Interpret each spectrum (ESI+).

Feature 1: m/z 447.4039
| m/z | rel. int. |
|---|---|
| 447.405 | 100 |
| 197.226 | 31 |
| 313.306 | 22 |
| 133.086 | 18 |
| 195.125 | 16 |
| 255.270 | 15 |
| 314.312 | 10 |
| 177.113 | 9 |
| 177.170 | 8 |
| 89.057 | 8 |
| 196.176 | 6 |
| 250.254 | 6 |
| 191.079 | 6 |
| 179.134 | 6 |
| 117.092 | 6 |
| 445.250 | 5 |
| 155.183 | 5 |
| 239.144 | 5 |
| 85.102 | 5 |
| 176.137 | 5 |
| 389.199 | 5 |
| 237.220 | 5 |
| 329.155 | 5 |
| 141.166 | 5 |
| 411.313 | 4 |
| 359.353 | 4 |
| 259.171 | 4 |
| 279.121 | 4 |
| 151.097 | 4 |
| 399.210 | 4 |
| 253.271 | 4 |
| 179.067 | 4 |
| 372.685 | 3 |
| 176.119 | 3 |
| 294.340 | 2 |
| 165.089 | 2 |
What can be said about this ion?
Tentative composition C26H55O5+. Observed at 8.6 min.

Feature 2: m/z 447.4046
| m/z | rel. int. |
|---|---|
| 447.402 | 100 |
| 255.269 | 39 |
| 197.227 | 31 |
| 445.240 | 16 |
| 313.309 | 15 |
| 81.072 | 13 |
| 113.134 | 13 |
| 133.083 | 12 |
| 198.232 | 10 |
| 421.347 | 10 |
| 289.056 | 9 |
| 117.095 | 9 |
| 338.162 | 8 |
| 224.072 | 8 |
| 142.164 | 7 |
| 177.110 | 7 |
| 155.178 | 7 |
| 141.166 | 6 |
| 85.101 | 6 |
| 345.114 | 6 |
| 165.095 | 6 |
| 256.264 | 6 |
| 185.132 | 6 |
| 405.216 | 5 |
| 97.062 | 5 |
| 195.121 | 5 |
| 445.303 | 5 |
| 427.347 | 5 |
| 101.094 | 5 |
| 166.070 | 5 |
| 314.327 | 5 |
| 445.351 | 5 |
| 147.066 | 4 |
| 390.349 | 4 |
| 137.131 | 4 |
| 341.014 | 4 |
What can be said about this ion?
Tentative composition C26H55O5+. This scan alone may not settle the call. Observed at 8.7 min.

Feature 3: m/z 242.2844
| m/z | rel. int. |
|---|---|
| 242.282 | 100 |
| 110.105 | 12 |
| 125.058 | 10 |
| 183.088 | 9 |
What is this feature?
Tentative composition C16H36N+. Observed at 8.7 min.

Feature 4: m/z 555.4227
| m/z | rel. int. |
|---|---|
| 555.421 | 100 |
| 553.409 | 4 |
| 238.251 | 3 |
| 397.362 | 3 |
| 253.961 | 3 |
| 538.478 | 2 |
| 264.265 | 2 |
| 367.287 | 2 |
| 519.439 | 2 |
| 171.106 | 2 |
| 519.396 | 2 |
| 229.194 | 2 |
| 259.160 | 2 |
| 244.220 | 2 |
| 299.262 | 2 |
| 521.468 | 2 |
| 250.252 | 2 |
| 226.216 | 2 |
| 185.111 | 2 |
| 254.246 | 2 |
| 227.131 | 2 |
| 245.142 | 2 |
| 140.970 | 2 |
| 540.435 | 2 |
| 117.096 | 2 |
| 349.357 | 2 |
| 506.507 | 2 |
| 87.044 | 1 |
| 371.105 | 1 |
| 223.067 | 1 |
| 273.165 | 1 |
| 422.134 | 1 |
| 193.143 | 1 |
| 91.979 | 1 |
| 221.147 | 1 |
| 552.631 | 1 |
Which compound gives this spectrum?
Tentative composition C30H60NaO7+. Another ion of the same compound would help confirm this. Observed at 8.7 min.

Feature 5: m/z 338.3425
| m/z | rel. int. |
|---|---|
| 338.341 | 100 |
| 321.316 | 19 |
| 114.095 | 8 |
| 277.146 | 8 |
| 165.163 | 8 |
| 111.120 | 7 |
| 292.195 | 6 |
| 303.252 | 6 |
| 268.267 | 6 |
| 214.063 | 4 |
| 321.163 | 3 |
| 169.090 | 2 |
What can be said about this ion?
Tentative composition C22H44NO+. Observed at 8.7 min.

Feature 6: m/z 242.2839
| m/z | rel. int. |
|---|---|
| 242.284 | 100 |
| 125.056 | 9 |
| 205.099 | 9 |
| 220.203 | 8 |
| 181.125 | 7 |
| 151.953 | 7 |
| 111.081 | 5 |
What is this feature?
Ion formula C16H36N+; adduct and structure open. Observed at 8.8 min.

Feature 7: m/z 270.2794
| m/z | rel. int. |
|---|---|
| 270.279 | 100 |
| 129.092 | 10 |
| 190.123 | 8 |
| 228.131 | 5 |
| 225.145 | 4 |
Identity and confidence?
Tentative composition C17H36NO+. This scan alone may not settle the call. Observed at 8.8 min.

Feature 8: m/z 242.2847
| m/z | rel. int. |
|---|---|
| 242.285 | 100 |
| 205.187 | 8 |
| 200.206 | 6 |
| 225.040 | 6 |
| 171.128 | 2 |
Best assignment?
Tentative composition C16H36N+. Observed at 8.8 min.

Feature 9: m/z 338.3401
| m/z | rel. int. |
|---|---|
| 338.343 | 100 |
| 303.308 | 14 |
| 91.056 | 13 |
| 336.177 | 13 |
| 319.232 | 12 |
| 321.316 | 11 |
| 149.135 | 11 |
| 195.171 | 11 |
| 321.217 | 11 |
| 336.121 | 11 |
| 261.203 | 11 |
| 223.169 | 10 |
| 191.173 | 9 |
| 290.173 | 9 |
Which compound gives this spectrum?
Ion formula C22H44NO+; adduct and structure open. This scan alone may not settle the call. Observed at 8.8 min.

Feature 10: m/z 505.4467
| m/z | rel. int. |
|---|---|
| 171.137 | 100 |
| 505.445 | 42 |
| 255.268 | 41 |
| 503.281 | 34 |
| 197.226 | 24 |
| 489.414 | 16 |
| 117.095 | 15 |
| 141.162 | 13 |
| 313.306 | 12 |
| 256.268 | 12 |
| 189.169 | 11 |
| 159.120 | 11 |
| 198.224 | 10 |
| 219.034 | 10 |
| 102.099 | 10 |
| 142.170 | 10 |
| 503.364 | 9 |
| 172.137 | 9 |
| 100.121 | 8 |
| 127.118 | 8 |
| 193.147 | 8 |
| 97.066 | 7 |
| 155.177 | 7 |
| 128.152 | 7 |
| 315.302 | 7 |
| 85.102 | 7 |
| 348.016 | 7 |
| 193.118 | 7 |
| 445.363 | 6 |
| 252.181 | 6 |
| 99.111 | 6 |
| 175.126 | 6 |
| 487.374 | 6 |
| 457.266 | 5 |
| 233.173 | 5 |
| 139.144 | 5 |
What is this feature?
Likely formula C29H60O6 ([M+H]+, ion C29H61O6+). Likely class: Organooxygen compounds. This scan alone may not settle the call. Estimated probability 0.79. Observed at 8.8 min.
Peak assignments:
  85.102 C6H13+
  97.066 C6H9O+
  141.162 C10H21+
  171.137 C10H19O2+
  197.226 C14H29+
  233.173 C12H25O4+
  255.268 C17H35O+
  489.414 C28H57O6+ loss of CH4
  505.445 precursor
Candidates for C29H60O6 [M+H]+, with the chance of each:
  CCCCCCCCCCCCCCOCC(C)OCC(C)OCC(C)OCC(C)OCC(C)O (in silico), p=0.15
  none of these, p=0.85

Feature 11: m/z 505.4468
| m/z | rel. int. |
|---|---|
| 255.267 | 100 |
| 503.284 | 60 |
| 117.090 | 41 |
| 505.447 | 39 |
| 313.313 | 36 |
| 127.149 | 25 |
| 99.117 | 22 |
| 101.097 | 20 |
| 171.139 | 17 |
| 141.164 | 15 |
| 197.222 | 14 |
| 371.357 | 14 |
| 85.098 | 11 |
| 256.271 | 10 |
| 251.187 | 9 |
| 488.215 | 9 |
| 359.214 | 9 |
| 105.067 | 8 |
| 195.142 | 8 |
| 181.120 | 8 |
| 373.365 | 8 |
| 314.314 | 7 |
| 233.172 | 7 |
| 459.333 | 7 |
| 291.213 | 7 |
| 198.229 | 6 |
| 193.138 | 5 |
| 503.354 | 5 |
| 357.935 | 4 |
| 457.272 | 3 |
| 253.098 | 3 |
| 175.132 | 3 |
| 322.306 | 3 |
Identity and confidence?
Likely formula C29H60O6 ([M+H]+, ion C29H61O6+). Likely class: Organooxygen compounds. This scan alone may not settle the call. Estimated probability 0.80. Observed at 8.8 min.
Peak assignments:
  99.117 C7H15+
  101.097 C6H13O+
  117.090 C6H13O2+
  127.149 C9H19+
  141.164 C10H21+
  171.139 C10H19O2+
  255.267 C17H35O+
  373.365 C23H49O3+ loss of C6H12O3
  505.447 precursor
Candidates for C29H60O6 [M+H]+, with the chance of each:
  CCCCCCCCCCCCCCOCC(C)OCC(C)OCC(C)OCC(C)OCC(C)O (in silico), p=0.15
  none of these, p=0.85

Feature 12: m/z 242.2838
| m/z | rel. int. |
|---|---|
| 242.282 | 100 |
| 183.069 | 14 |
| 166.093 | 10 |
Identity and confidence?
Ion formula C16H36N+; adduct and structure open. This scan alone may not settle the call. Observed at 8.9 min.

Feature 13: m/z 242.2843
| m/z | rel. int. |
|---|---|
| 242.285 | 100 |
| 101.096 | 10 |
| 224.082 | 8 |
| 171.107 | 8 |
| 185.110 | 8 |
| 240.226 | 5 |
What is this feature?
Ion formula C16H36N+; adduct and structure open. Observed at 8.9 min.

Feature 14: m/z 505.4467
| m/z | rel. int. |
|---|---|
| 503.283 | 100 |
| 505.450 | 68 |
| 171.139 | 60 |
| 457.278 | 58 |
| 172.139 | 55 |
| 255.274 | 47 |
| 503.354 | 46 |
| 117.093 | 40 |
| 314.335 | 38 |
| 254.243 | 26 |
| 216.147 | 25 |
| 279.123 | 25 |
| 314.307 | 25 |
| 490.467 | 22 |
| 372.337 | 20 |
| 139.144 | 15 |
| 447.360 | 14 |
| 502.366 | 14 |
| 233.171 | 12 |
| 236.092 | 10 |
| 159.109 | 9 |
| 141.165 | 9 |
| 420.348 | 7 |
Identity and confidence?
Tentative composition C29H61O6+. This scan alone may not settle the call. Some main peaks are unassigned, so the spectrum may be mixed. Observed at 8.9 min.

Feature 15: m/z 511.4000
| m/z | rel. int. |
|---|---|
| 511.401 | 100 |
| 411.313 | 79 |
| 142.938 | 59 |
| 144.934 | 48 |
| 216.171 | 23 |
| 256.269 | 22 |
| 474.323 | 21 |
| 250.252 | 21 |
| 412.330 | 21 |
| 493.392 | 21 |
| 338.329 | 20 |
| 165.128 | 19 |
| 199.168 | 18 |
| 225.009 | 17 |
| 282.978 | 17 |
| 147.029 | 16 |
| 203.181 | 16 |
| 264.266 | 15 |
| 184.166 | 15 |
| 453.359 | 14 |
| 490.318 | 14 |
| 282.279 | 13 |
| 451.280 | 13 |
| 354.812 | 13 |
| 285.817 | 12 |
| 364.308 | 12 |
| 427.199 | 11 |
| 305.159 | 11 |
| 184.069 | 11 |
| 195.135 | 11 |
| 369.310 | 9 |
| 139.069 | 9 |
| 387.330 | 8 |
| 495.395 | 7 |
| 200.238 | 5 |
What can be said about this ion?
Mass differences fit H2O to 493.392. Fragments with one fitting formula: 165.128 C11H17O+. Formula: undetermined. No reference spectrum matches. Observed at 9.0 min.

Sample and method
Species: Homo sapiens
Mass spectrometer: maXis
Preparation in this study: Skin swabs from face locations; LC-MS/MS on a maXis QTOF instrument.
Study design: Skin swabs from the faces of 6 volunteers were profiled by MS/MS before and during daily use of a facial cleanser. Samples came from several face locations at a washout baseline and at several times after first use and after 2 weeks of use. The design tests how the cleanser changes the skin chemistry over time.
Material: facial skin swab
Time: day 14, 88 hours after use
Treatment: Colgate facial cleanser
Project: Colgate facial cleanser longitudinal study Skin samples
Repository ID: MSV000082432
